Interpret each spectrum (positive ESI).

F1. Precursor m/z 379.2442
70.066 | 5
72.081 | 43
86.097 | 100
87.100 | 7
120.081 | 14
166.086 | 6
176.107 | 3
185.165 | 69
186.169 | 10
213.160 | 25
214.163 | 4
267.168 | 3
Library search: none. Formula candidates: C17H35N2O7+ (78% of fragment height). Small ions: 86.097 C5H12N+, 72.081 C4H10N+, 70.066 C4H8N+. Retention 152 s.

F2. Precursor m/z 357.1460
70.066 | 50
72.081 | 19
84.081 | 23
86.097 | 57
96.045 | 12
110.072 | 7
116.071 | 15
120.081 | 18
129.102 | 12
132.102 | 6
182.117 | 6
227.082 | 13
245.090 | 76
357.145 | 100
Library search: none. Formula candidates: C14H26N2NaO5S+ (96% of fragment height). Small ions: 116.071 C5H10NO2+, 86.097 C5H12N+, 84.081 C5H10N+, 72.081 C4H10N+, 70.066 C4H8N+. Retention 149 s.

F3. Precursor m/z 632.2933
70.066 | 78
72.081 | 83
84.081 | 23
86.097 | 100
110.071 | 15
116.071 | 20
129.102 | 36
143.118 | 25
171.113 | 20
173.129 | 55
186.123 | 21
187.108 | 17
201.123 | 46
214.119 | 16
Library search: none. Formula: undetermined. Small ions: 116.071 C5H10NO2+, 86.097 C5H12N+, 84.081 C5H10N+, 72.081 C4H10N+, 70.066 C4H8N+. Retention 106 s.

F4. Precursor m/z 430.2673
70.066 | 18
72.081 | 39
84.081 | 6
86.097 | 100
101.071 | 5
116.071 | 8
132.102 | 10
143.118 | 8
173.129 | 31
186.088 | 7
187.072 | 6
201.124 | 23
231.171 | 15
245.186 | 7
Likely formula C19H35N5O6 ([M+H]+, ion C19H36N5O6+). Estimated probability 0.77. Retention 137 s.

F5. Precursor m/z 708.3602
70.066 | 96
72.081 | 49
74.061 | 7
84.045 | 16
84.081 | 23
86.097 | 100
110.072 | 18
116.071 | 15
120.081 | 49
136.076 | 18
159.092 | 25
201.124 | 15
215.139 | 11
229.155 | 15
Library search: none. Formula: undetermined. Small ions: 159.092 C10H11N2+, 116.071 C5H10NO2+, 86.097 C5H12N+, 84.081 C5H10N+, 84.045 C4H6NO+, 74.061 C3H8NO+, 72.081 C4H10N+, 70.066 C4H8N+. Retention 165 s.

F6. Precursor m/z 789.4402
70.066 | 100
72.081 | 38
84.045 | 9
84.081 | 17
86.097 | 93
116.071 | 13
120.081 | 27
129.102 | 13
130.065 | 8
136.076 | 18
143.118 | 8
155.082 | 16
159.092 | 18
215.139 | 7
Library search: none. Formula: undetermined. Small ions: 159.092 C10H11N2+, 130.065 C9H8N+, 116.071 C5H10NO2+, 86.097 C5H12N+, 84.081 C5H10N+, 84.045 C4H6NO+, 72.081 C4H10N+, 70.066 C4H8N+. Retention 172 s.

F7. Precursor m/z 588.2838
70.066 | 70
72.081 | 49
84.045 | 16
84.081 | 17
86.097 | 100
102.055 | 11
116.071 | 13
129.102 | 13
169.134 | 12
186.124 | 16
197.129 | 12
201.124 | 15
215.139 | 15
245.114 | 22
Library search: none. Formula: undetermined. Small ions: 116.071 C5H10NO2+, 102.055 C4H8NO2+, 86.097 C5H12N+, 84.081 C5H10N+, 84.045 C4H6NO+, 72.081 C4H10N+, 70.066 C4H8N+. Retention 114 s.

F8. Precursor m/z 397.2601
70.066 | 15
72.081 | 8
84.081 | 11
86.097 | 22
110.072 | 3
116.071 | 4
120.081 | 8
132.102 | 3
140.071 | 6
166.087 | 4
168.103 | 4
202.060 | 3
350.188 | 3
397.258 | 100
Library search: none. Formula candidates: C23H33N4O2+ (90% of fragment height). Small ions: 116.071 C5H10NO2+, 86.097 C5H12N+, 84.081 C5H10N+, 72.081 C4H10N+, 70.066 C4H8N+. Retention 175 s.

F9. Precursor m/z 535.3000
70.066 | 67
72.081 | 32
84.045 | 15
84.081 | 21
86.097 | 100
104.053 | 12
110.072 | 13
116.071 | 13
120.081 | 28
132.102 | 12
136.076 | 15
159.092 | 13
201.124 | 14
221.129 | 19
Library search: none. Formula candidates: C32H43N2O3S+ (96% of fragment height); C28H43N2O8+ (92% of fragment height). Small ions: 116.071 C5H10NO2+, 86.097 C5H12N+, 84.081 C5H10N+, 84.045 C4H6NO+, 72.081 C4H10N+, 70.066 C4H8N+. Retention 143 s.

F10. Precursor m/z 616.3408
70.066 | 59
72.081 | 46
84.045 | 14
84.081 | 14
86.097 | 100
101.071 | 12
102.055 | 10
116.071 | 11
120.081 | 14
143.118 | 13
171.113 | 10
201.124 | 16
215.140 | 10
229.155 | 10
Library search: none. Formula: undetermined. Small ions: 116.071 C5H10NO2+, 102.055 C4H8NO2+, 101.071 C4H9N2O+, 86.097 C5H12N+, 84.081 C5H10N+, 84.045 C4H6NO+, 72.081 C4H10N+, 70.066 C4H8N+. Retention 141 s.

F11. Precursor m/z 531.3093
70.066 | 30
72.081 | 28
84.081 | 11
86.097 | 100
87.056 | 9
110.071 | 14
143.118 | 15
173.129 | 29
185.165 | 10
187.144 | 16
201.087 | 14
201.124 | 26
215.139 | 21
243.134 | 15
Ion formula probably C26H47N2O7S+. This spectrum alone may not be enough to confirm it. Estimated probability 0.53. Retention 126 s.
Candidates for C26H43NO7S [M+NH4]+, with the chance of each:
  CC(CCC(=O)NCCS(=O)(=O)O)C1CCC2C3C(=O)C(O)C4CC(O)CCC4(C)C3CCC12C (in silico), p=6%
  7-oxo-taurodeoxycholate, CC(CCC(=O)NCCS(=O)(=O)O)C1CCC2C3C(=O)CC4CC(O)CCC4(C)C3CC(O)C12C, p=4%
  other, p=90%

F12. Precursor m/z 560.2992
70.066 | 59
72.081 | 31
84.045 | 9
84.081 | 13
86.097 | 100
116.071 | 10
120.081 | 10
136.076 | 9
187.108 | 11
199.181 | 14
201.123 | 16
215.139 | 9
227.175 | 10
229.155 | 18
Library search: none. Formula: undetermined. Small ions: 116.071 C5H10NO2+, 86.097 C5H12N+, 84.081 C5H10N+, 84.045 C4H6NO+, 72.081 C4H10N+, 70.066 C4H8N+. Retention 144 s.

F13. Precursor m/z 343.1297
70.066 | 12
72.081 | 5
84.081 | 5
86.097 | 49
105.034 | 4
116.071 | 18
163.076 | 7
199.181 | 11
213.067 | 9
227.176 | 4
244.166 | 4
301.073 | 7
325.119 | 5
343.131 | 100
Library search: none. Formula candidates: C18H19N2O5+ (74% of fragment height); C13H24N2NaO5S+ (88% of fragment height). Small ions: 116.071 C5H10NO2+, 86.097 C5H12N+, 84.081 C5H10N+, 72.081 C4H10N+, 70.066 C4H8N+. Retention 121 s.

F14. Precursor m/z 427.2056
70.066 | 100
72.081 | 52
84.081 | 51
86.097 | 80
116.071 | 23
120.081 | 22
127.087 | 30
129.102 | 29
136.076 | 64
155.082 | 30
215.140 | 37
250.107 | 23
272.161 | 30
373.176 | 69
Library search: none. Formula candidates: C20H31N2O8+ (96% of fragment height); C18H32N2NaO8+ (92% of fragment height). Neutral losses: 3 H2O to 373.176. Small ions: 116.071 C5H10NO2+, 86.097 C5H12N+, 84.081 C5H10N+, 72.081 C4H10N+, 70.066 C4H8N+. Retention 105 s.

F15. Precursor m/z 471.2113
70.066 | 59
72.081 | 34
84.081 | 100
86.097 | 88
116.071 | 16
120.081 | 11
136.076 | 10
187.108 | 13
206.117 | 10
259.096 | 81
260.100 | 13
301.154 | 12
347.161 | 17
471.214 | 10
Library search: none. Formula: undetermined. Small ions: 116.071 C5H10NO2+, 86.097 C5H12N+, 84.081 C5H10N+, 72.081 C4H10N+, 70.066 C4H8N+. Retention 140 s.

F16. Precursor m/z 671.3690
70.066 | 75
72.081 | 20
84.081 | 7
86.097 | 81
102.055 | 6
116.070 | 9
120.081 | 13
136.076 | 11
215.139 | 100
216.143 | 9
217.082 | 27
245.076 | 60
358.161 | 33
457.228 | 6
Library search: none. Formula: undetermined. Small ions: 116.070 C5H10NO2+, 102.055 C4H8NO2+, 86.097 C5H12N+, 84.081 C5H10N+, 72.081 C4H10N+, 70.066 C4H8N+. Retention 150 s.

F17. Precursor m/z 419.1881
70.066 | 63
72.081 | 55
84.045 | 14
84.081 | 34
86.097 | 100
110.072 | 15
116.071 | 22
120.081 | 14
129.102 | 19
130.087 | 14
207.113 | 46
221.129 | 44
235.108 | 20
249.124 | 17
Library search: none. Formula: undetermined. Small ions: 116.071 C5H10NO2+, 86.097 C5H12N+, 84.081 C5H10N+, 84.045 C4H6NO+, 72.081 C4H10N+, 70.066 C4H8N+. Retention 104 s.

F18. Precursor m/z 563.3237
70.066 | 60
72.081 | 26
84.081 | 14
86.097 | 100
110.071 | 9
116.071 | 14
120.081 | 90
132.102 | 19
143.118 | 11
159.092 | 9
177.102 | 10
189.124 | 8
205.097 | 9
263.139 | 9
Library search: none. Formula: undetermined. Small ions: 159.092 C10H11N2+, 143.118 C7H15N2O+, 116.071 C5H10NO2+, 86.097 C5H12N+, 84.081 C5H10N+, 72.081 C4H10N+, 70.066 C4H8N+. Retention 173 s.

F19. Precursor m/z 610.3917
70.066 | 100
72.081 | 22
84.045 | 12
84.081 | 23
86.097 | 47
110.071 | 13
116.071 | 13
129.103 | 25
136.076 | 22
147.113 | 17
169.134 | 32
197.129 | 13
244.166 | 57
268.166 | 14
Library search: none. Formula: undetermined. Small ions: 116.071 C5H10NO2+, 86.097 C5H12N+, 84.081 C5H10N+, 84.045 C4H6NO+, 72.081 C4H10N+, 70.066 C4H8N+. Retention 114 s.

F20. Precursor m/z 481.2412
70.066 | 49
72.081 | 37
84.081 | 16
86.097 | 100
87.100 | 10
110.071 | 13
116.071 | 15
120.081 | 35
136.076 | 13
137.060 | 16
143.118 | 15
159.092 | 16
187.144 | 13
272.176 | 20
Assigned ions: 272.176 C16H22N3O+, 86.097 C5H12N+, 72.081 C4H10N+, 70.066 C4H8N+. Tentatively CCC(C)C(NC(=O)C(N)Cc1c[nH]c2ccccc12)C(=O)NC(Cc1ccc(O)cc1)C(=O)O or a related isomer (C26H32N4O5, [M+H]+). Estimated probability 0.52. Retention 161 s.
Candidates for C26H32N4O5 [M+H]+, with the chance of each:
  CCC(C)C(NC(=O)C(N)Cc1c[nH]c2ccccc12)C(=O)NC(Cc1ccc(O)cc1)C(=O)O, p=9%
  CC(C)CC(N)C(=O)NC(Cc1c[nH]c2ccccc12)C(=O)NC(Cc1ccc(O)cc1)C(=O)O, p=4%
  other, p=87%

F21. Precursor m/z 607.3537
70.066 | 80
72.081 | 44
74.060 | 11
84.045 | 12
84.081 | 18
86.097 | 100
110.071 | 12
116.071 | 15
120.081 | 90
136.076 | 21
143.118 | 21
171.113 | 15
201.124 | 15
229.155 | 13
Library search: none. Formula: undetermined. Small ions: 136.076 C8H10NO+, 116.071 C5H10NO2+, 86.097 C5H12N+, 84.081 C5H10N+, 84.045 C4H6NO+, 74.060 C3H8NO+, 72.081 C4H10N+, 70.066 C4H8N+. Retention 169 s.

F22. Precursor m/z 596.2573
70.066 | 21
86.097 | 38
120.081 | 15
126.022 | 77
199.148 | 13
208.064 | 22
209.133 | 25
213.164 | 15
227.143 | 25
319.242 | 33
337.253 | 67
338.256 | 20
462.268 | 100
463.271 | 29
Assigned ions: 462.268 C22H40NO9+, 337.253 C24H33O+, 126.022 C2H8NO3S+. Tentatively 3-Sulfocholyltaurine, CC(CCC(=O)NCCS(=O)(=O)O)C1CCC2C3C(O)CC4CC(OS(=O)(=O)O)CCC4(C)C3CC(O)C12C or a related isomer (C26H45NO10S2, [M+H]+). Class: Steroids and steroid derivatives. Estimated probability 0.52. Retention 189 s.
Candidates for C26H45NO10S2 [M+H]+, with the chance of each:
  3-Sulfocholyltaurine, CC(CCC(=O)NCCS(=O)(=O)O)C1CCC2C3C(O)CC4CC(OS(=O)(=O)O)CCC4(C)C3CC(O)C12C, p=22%
  CC(CCC(=O)NCCS(=O)(=O)O)C1CCC2C3C(OS(=O)(=O)O)CC4CC(O)CCC4(C)C3CC(O)C12C, p=8%
  CC(CCC(=O)NCCS(=O)(=O)O)C1CCC2C3C(OS(=O)(=O)O)C(O)C4CC(O)CCC4(C)C3CCC12C, p=3%
  other, p=67%

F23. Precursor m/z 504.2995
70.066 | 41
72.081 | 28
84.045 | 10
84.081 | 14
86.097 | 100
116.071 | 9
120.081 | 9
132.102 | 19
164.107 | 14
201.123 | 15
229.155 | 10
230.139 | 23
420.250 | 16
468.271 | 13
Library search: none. Formula: undetermined. Small ions: 116.071 C5H10NO2+, 86.097 C5H12N+, 84.081 C5H10N+, 84.045 C4H6NO+, 72.081 C4H10N+, 70.066 C4H8N+. Retention 133 s.

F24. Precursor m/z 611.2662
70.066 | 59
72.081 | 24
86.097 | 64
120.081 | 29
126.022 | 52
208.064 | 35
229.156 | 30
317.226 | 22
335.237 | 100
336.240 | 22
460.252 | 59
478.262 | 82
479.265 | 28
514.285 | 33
Likely formula C26H43NO10S2 ([M+NH4]+, ion C26H47N2O10S2+). Estimated probability 0.80. Retention 181 s.

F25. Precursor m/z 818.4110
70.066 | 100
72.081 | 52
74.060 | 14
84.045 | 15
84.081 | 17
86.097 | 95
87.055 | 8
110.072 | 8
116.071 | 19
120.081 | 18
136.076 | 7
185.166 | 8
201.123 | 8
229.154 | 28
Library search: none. Formula: undetermined. Small ions: 116.071 C5H10NO2+, 87.055 C3H7N2O+, 86.097 C5H12N+, 84.081 C5H10N+, 84.045 C4H6NO+, 74.060 C3H8NO+, 72.081 C4H10N+, 70.066 C4H8N+. Retention 156 s.

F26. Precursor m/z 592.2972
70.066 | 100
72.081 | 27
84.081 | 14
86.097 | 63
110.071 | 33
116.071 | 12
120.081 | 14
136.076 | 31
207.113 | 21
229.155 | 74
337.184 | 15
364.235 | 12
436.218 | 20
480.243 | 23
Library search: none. Formula: undetermined. Small ions: 116.071 C5H10NO2+, 86.097 C5H12N+, 84.081 C5H10N+, 72.081 C4H10N+, 70.066 C4H8N+. Retention 130 s.

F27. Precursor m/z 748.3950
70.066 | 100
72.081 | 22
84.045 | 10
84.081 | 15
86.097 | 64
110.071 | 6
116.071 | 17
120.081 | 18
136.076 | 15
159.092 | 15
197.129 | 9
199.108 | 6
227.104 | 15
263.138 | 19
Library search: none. Formula: undetermined. Small ions: 116.071 C5H10NO2+, 86.097 C5H12N+, 84.081 C5H10N+, 84.045 C4H6NO+, 72.081 C4H10N+, 70.066 C4H8N+. Retention 169 s.

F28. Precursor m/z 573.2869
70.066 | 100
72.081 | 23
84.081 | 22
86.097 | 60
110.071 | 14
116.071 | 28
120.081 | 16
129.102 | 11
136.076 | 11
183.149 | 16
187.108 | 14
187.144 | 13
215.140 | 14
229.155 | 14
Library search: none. Formula candidates: C23H45N2O14+ (96% of fragment height). Small ions: 116.071 C5H10NO2+, 86.097 C5H12N+, 84.081 C5H10N+, 72.081 C4H10N+, 70.066 C4H8N+. Retention 102 s.

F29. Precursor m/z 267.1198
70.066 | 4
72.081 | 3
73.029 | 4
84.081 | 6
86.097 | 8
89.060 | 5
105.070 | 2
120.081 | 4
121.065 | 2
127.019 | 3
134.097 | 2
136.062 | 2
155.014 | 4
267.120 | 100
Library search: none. Formula candidates: C9H19N2O7+ (82% of fragment height). Small ions: 134.097 C9H12N+, 105.070 C8H9+, 89.060 C4H9O2+, 73.029 C3H5O2+, 72.081 C4H10N+, 70.066 C4H8N+. Retention 134 s.

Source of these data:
Species: Mus musculus
Mass spectrometer: QExactive
Material: feces
Strain: DBA/2J
Time: 1 week
Dataset: Mouse Paroxetine administration
Repository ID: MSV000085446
